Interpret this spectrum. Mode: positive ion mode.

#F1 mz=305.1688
{"ms2": [[70.065,33.4,"C4H8N+"],[72.081,32.6,"C4H10N+"],[84.081,28.0,"C5H10N+"],[86.097,60.4,"C5H12N+"],[100.076,88.7,"C5H10NO+"],[113.071,100.0,"C5H9N2O+"],[116.071,41.7,"C5H10NO2+"],[145.097,26.9,"C6H13N2O2+"],[146.081,61.3,"C6H12NO3+"],[161.074,36.6]]}
Result: Best ion formula, uncertain: C13H25N2O6+. This scan alone may not settle the call. Observed at 68 s.

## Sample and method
Source: Mus musculus
Acquired on: Q Exactive
Preparation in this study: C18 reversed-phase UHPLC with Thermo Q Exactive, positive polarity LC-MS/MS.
Study design: Untargeted metabolomics of mice exposed to sleep disruption.
Sample: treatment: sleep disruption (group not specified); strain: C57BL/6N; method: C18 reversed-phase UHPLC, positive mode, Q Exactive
Study: ONR MouseStudy
